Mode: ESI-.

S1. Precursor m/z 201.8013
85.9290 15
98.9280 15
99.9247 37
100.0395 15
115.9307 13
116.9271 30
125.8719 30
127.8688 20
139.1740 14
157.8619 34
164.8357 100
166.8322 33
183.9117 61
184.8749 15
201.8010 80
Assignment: Reads as inorganic or metal-containing ion. The spectrum may be mixed. Retention 3.5 min. Collision energy 40.

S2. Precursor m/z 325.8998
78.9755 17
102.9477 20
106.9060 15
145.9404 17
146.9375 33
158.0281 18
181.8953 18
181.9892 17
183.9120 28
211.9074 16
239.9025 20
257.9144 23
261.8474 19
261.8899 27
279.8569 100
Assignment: Reads as inorganic or metal-containing ion. The spectrum may be mixed. Retention 3.5 min. Collision energy 40.

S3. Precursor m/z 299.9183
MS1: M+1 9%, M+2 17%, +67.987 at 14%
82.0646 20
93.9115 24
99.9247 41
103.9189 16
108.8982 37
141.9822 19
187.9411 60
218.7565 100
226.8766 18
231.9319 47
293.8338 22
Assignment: Reads as inorganic or metal-containing ion. Retention 3.5 min. Collision energy 40.

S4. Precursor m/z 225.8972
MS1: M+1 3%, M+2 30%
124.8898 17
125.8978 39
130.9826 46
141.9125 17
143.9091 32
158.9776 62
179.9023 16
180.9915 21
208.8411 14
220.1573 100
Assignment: Reads as inorganic or metal-containing ion. Retention 3.5 min. Collision energy 40.

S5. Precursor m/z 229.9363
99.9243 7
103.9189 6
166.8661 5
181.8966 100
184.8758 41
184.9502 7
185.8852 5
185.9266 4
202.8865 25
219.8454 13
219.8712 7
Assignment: Reads as inorganic or metal-containing ion. The spectrum may be mixed. Retention 3.5 min. Collision energy 40.

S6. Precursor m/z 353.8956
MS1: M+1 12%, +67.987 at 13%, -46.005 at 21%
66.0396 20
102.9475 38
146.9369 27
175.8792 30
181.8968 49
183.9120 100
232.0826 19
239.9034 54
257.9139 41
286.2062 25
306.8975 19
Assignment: Reads as inorganic or metal-containing ion. Retention 3.5 min. Collision energy 40.

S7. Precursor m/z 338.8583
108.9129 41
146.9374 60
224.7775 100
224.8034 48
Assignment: Reads as inorganic or metal-containing ion. The spectrum may be mixed. Retention 3.5 min. Collision energy 40.

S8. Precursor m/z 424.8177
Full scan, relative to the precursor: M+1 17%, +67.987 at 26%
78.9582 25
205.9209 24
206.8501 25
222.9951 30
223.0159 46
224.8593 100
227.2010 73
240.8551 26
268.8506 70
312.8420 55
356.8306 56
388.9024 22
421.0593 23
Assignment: Reads as inorganic or metal-containing ion. Retention 3.5 min. Collision energy 40.

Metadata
Sample origin: Edwardsiella tarda
Acquired on: Agilent 6470A
Preparation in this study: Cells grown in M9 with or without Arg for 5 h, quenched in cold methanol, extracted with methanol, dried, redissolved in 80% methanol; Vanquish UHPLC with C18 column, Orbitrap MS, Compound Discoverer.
Material: Bacterial cells
Treatment: exogenous L-arginine
Time: 5 h
Strain: ATCC 15947
Medium: M9 minimal medium
Title: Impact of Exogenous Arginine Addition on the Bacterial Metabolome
